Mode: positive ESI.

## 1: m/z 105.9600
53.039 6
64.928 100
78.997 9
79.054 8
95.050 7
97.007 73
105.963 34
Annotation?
Not annotated. It comes off at 0.1 min.

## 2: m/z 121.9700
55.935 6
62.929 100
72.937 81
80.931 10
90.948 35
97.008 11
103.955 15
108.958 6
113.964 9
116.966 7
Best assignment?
Likely inorganic or metal-containing ion. It comes off at 1.9 min.

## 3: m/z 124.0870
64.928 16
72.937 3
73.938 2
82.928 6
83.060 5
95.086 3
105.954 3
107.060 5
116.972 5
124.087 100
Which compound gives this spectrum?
Tentative composition C6H10N3+. The call may need more than this one scan. It comes off at 2.1 min.

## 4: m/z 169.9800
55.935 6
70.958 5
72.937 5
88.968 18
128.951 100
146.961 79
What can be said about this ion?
Likely inorganic or metal-containing ion. It comes off at 2.3 min.

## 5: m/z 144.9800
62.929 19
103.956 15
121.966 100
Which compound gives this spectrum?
Likely inorganic or metal-containing ion. This scan alone may not settle the call. It comes off at 2.3 min.

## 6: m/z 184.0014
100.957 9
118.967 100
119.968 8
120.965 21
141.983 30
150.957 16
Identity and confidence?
Likely inorganic or metal-containing ion. It comes off at 4.5 min.

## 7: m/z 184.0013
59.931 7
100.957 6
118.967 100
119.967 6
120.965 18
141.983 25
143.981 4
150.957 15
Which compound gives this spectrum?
Likely inorganic or metal-containing ion. It comes off at 5.0 min.

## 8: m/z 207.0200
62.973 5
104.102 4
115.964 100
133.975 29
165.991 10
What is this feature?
Likely inorganic or metal-containing ion. It comes off at 5.2 min.

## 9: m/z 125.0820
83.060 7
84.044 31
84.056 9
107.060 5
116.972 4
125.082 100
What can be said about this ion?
Fragments: 84.056 C3H6N3+, 83.060 C4H7N2+. Tentative composition C5H9N4+. It comes off at 5.7 min.

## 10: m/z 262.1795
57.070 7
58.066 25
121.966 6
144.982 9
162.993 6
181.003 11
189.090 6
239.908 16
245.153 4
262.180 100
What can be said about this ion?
Composition C16H24NO2+; not identified further. This scan alone may not settle the call. It comes off at 5.8 min.

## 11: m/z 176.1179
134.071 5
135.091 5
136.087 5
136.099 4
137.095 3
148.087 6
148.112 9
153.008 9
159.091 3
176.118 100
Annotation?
Assigned ions: 148.087 C8H10N3+, 136.087 C7H10N3+, 135.091 C8H11N2+. Tentative composition C10H14N3+. It comes off at 5.8 min.

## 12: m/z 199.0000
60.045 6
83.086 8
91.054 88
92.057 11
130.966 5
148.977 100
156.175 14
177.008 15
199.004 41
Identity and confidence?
No confident match or formula. It comes off at 5.8 min.

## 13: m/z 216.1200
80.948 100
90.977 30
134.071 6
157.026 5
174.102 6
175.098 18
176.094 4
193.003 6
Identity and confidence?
Unknown. It comes off at 5.9 min.

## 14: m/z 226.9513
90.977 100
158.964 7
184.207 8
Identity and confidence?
Likely salt cluster ion: C3HO4F3Na3+. It comes off at 5.9 min.

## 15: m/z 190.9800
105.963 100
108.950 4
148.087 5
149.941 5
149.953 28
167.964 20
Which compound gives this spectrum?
Likely inorganic or metal-containing ion. It comes off at 6.0 min.

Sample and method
Acquired on: Q Exactive
Study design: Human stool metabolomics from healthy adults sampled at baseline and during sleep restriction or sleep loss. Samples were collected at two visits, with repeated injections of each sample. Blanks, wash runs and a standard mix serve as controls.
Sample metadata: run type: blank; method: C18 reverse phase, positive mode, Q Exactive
Data set: ONR Primary - Stool
